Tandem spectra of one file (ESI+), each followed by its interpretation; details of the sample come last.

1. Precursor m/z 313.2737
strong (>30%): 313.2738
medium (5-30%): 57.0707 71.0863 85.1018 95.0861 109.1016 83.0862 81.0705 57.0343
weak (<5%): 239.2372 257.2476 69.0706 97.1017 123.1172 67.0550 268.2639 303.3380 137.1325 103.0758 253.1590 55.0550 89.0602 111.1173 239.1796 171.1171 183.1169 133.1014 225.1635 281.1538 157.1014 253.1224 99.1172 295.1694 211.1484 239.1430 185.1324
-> Probably MG 16:0, C19H38O4, as [M+H-H2O]+. RT = 12.4 min.
Peaks:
  m/z 55.0550 C4H7+
  m/z 57.0343 C3H5O+
  m/z 57.0707 C4H9+
  m/z 67.0550 C5H7+
  m/z 69.0706 C5H9+
  m/z 71.0863 C5H11+
  m/z 81.0705 C6H9+
  m/z 83.0862 C6H11+
  m/z 85.1018 C6H13+
  m/z 95.0861 C7H11+
  m/z 97.1017 C7H13+
  m/z 99.1172 C7H15+
  m/z 103.0758 C5H11O2+
  m/z 109.1016 C8H13+
  m/z 111.1173 C8H15+
  m/z 123.1172 C9H15+
  m/z 133.1014 C10H13+
  m/z 137.1325 C10H17+
  m/z 239.2372 C16H31O+ (loss of C3H6O2)
  m/z 257.2476 C16H33O2+ (loss of C3H4O)
  m/z 313.2738 precursor

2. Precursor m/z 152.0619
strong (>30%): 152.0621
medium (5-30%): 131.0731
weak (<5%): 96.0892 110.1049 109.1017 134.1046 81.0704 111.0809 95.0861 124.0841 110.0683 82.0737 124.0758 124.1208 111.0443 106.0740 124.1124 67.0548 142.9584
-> No confident formula. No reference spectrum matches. RT = 12.2 min

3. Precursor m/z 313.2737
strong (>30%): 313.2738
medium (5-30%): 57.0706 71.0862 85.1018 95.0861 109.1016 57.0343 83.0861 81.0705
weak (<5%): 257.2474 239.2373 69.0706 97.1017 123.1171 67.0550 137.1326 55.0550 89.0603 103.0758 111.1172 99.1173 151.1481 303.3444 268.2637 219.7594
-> Probably MG 16:0, C19H38O4, as [M+H-H2O]+. RT = 12.1 min.
Peaks:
  m/z 55.0550 C4H7+
  m/z 57.0343 C3H5O+
  m/z 57.0706 C4H9+
  m/z 67.0550 C5H7+
  m/z 69.0706 C5H9+
  m/z 71.0862 C5H11+
  m/z 81.0705 C6H9+
  m/z 83.0861 C6H11+
  m/z 85.1018 C6H13+
  m/z 95.0861 C7H11+
  m/z 97.1017 C7H13+
  m/z 99.1173 C7H15+
  m/z 103.0758 C5H11O2+
  m/z 109.1016 C8H13+
  m/z 111.1172 C8H15+
  m/z 123.1171 C9H15+
  m/z 137.1326 C10H17+
  m/z 151.1481 C11H19+
  m/z 239.2373 C16H31O+ (loss of C3H6O2)
  m/z 257.2474 C16H33O2+ (loss of C3H4O)
  m/z 313.2738 precursor

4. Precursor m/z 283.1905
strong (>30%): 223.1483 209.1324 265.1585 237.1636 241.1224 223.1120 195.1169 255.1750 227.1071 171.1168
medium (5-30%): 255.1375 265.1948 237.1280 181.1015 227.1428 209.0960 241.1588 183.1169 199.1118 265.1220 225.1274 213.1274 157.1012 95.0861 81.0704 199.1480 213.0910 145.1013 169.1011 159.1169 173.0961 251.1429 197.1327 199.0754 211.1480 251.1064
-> Best ion formula, uncertain: C16H27O4+. This ion alone may not settle the call. RT = 12.3 min

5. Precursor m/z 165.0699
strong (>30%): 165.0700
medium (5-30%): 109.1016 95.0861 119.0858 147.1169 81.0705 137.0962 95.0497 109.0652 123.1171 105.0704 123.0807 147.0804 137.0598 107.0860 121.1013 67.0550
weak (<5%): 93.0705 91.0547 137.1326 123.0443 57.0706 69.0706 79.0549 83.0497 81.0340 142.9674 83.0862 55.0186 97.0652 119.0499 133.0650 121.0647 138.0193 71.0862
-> Low-mass fragments fit 91.0547 C7H7+, 83.0862 C6H11+. Commonly read as 91.0547 (benzyl or tropylium), though other structures fit. No confident formula. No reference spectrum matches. RT = 12.4 min

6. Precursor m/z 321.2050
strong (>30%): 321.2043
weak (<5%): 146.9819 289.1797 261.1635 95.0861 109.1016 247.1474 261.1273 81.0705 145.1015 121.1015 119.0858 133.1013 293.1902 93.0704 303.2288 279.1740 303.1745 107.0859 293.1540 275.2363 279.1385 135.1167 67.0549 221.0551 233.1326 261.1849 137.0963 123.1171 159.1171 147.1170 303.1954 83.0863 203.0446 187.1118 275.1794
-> Mass differences fit H2O to 303.1954, CH4O to 289.1797, C2H4O2 to 261.1849. Low-mass fragments fit 159.1171 C12H15+, 147.1170 C11H15+, 145.1015 C11H13+, 137.0963 C9H13O+, 135.1167 C10H15+, 133.1013 C10H13+, 123.1171 C9H15+, 121.1015 C9H13+, 119.0858 C9H11+, 109.1016 C8H13+, 107.0859 C8H11+, 95.0861 C7H11+, 93.0704 C7H9+, 83.0863 C6H11+, 81.0705 C6H9+. No confident formula. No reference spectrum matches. RT = 12.2 min

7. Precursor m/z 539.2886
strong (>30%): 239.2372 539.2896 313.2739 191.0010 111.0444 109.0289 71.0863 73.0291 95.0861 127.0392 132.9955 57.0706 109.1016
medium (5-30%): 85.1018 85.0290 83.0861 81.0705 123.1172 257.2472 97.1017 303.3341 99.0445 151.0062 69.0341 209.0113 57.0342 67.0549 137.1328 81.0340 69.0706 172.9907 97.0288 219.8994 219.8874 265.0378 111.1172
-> Best ion formula, uncertain: C25H47O10S+. RT = 12.2 min.
Peaks:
  m/z 57.0342 C3H5O+
  m/z 57.0706 C4H9+
  m/z 67.0549 C5H7+
  m/z 69.0341 C4H5O+
  m/z 69.0706 C5H9+
  m/z 71.0863 C5H11+
  m/z 73.0291 C3H5O2+
  m/z 81.0340 C5H5O+
  m/z 81.0705 C6H9+
  m/z 83.0861 C6H11+
  m/z 85.0290 C4H5O2+
  m/z 85.1018 C6H13+
  m/z 95.0861 C7H11+
  m/z 97.0288 C5H5O2+
  m/z 97.1017 C7H13+
  m/z 99.0445 C5H7O2+
  m/z 109.0289 C6H5O2+
  m/z 109.1016 C8H13+
  m/z 111.0444 C6H7O2+
  m/z 111.1172 C8H15+
  m/z 123.1172 C9H15+
  m/z 127.0392 C6H7O3+
  m/z 132.9955 C4H5O3S+
  m/z 137.1328 C10H17+
  m/z 151.0062 C4H7O4S+
  m/z 172.9907 C6H5O4S+
  m/z 191.0010 C6H7O5S+
  m/z 209.0113 C6H9O6S+
  m/z 239.2372 C16H31O+
  m/z 265.0378 C9H13O7S+
  m/z 313.2739 C19H37O3+
  m/z 539.2896 precursor

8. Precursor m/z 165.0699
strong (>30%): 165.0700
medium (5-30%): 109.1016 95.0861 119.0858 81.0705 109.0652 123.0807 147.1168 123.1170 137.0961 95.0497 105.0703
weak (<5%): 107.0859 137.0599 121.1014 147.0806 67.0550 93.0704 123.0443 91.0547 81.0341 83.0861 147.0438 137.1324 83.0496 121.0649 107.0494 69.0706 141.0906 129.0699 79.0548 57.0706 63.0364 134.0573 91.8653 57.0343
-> Low-mass fragments fit 91.0547 C7H7+, 83.0861 C6H11+. Commonly read as 91.0547 (benzyl or tropylium), though other structures fit. No confident formula. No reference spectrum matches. RT = 12.1 min

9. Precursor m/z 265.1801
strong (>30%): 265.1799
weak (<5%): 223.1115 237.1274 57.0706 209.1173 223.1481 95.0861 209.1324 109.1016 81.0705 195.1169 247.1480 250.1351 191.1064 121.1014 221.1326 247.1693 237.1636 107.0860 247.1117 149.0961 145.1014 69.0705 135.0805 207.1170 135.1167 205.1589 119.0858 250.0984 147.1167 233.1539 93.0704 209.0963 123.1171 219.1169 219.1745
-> Best ion formula, uncertain: C16H25O3+. This scan alone may not settle the call. RT = 12.0 min.
Peaks:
  m/z 57.0706 C4H9+
  m/z 69.0705 C5H9+
  m/z 81.0705 C6H9+
  m/z 93.0704 C7H9+
  m/z 95.0861 C7H11+
  m/z 107.0860 C8H11+
  m/z 109.1016 C8H13+
  m/z 119.0858 C9H11+
  m/z 121.1014 C9H13+
  m/z 123.1171 C9H15+
  m/z 135.0805 C9H11O+
  m/z 135.1167 C10H15+
  m/z 145.1014 C11H13+
  m/z 147.1167 C11H15+
  m/z 149.0961 C10H13O+
  m/z 191.1064 C12H15O2+ (loss of C4H10O)
  m/z 195.1169 C15H15+ (loss of CH10O3)
  m/z 205.1589 C14H21O+ (loss of C2H4O2)
  m/z 209.1173 C12H17O3+ (loss of C4H8)
  m/z 219.1745 C15H23O+ (loss of CH2O2)
  m/z 233.1539 C15H21O2+ (loss of CH4O)
  m/z 247.1693 C16H23O2+ (loss of H2O)
  m/z 265.1799 precursor

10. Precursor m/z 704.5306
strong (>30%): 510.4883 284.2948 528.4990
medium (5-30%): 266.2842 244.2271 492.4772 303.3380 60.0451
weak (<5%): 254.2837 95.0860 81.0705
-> Tentatively Alpha-Galactouronosylceramide II, CCCCCCCCCCCCCCCC(O)C(COC1OC(C(=O)O)C(O)C(O)C1O)NC(=O)C(O)CCCCCCCCCCCC or a related isomer (C38H73NO10, [M+H]+). Likely class: Sphingolipids. RT = 12.2 min.
Structure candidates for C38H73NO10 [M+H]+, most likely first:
  Alpha-Galactouronosylceramide II, CCCCCCCCCCCCCCCC(O)C(COC1OC(C(=O)O)C(O)C(O)C1O)NC(=O)C(O)CCCCCCCCCCCC (0.70)
  none of these (0.30)
Peaks:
  m/z 60.0451 C2H6NO+
  m/z 81.0705 C6H9+
  m/z 95.0860 C7H11+
  m/z 244.2271 C14H30NO2+
  m/z 266.2842 C18H36N+
  m/z 284.2948 C18H38NO+
  m/z 510.4883 C32H64NO3+
  m/z 528.4990 C32H66NO4+

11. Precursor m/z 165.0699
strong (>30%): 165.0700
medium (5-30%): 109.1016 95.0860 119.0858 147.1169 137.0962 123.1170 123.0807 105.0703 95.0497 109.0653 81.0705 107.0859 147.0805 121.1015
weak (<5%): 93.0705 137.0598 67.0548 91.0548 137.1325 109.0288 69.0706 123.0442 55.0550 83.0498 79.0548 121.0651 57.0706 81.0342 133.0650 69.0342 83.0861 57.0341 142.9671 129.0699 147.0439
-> Low-mass fragments fit 91.0548 C7H7+, 83.0861 C6H11+, 57.0341 C3H5O+. Commonly read as 91.0548 (benzyl or tropylium), though other structures fit. No confident formula. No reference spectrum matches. RT = 12.2 min

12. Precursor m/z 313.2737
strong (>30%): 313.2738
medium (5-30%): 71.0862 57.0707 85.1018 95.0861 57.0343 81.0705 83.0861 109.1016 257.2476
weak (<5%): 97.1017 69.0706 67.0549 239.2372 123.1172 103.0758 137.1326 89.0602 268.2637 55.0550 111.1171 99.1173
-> Probably MG 16:0, C19H38O4, as [M+H-H2O]+. RT = 12.2 min.
Peaks:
  m/z 55.0550 C4H7+
  m/z 57.0343 C3H5O+
  m/z 57.0707 C4H9+
  m/z 67.0549 C5H7+
  m/z 69.0706 C5H9+
  m/z 71.0862 C5H11+
  m/z 81.0705 C6H9+
  m/z 83.0861 C6H11+
  m/z 85.1018 C6H13+
  m/z 95.0861 C7H11+
  m/z 97.1017 C7H13+
  m/z 99.1173 C7H15+
  m/z 103.0758 C5H11O2+
  m/z 109.1016 C8H13+
  m/z 111.1171 C8H15+
  m/z 123.1172 C9H15+
  m/z 137.1326 C10H17+
  m/z 239.2372 C16H31O+ (loss of C3H6O2)
  m/z 257.2476 C16H33O2+ (loss of C3H4O)
  m/z 313.2738 precursor

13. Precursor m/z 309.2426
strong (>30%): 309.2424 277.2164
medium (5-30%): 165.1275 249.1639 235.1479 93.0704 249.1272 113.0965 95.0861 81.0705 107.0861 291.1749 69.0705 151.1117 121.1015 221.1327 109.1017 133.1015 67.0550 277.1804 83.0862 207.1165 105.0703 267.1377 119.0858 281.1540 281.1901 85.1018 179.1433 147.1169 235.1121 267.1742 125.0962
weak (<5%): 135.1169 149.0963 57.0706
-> Ion C19H33O3+, likely [M+H]+ of C19H32O3; structure open. RT = 12.3 min.
Peaks:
  m/z 57.0706 C4H9+
  m/z 67.0550 C5H7+
  m/z 69.0705 C5H9+
  m/z 81.0705 C6H9+
  m/z 83.0862 C6H11+
  m/z 85.1018 C6H13+
  m/z 93.0704 C7H9+
  m/z 95.0861 C7H11+
  m/z 105.0703 C8H9+
  m/z 107.0861 C8H11+
  m/z 109.1017 C8H13+
  m/z 113.0965 C7H13O+
  m/z 119.0858 C9H11+
  m/z 121.1015 C9H13+
  m/z 125.0962 C8H13O+
  m/z 133.1015 C10H13+
  m/z 135.1169 C10H15+
  m/z 147.1169 C11H15+
  m/z 149.0963 C10H13O+
  m/z 151.1117 C10H15O+
  m/z 165.1275 C11H17O+
  m/z 179.1433 C12H19O+
  m/z 277.2164 C18H29O2+ (loss of CH4O)
  m/z 309.2424 precursor

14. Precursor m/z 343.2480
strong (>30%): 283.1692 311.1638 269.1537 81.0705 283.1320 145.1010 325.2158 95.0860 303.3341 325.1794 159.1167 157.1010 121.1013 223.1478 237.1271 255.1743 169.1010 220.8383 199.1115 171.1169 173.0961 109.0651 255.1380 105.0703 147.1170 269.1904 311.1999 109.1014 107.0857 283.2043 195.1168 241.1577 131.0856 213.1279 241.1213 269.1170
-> Best ion formula, uncertain: C19H35O5+. This ion alone may not settle the call. RT = 12.2 min

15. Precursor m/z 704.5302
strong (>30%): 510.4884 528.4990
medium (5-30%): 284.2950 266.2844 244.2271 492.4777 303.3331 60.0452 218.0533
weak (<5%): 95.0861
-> Tentatively Alpha-Galactouronosylceramide II, CCCCCCCCCCCCCCCC(O)C(COC1OC(C(=O)O)C(O)C(O)C1O)NC(=O)C(O)CCCCCCCCCCCC or a related isomer (C38H73NO10, [M+H]+). Likely class: Sphingolipids. RT = 12.3 min.
Structure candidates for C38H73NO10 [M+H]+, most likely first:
  Alpha-Galactouronosylceramide II, CCCCCCCCCCCCCCCC(O)C(COC1OC(C(=O)O)C(O)C(O)C1O)NC(=O)C(O)CCCCCCCCCCCC (0.69)
  none of these (0.31)
Peaks:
  m/z 60.0452 C2H6NO+
  m/z 95.0861 C7H11+
  m/z 244.2271 C14H30NO2+
  m/z 266.2844 C18H36N+
  m/z 284.2950 C18H38NO+
  m/z 492.4777 C32H62NO2+
  m/z 510.4884 C32H64NO3+
  m/z 528.4990 C32H66NO4+

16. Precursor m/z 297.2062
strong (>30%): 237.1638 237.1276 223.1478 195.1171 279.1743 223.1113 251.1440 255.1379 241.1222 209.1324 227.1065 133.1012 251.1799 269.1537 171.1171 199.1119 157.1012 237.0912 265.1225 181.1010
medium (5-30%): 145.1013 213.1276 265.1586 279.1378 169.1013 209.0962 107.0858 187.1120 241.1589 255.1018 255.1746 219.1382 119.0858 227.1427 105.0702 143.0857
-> The ion is C17H29O4+. This ion alone may not settle the call. RT = 12.3 min

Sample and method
Listed for the study as a whole: Synechococcus, environmental samples
Instrument: Orbitrap QExactive HF
Preparation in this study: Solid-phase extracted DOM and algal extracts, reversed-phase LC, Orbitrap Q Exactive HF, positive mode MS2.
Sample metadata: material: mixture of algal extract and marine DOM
Data set: DOM Interlab-LCMS 2021 - lab15
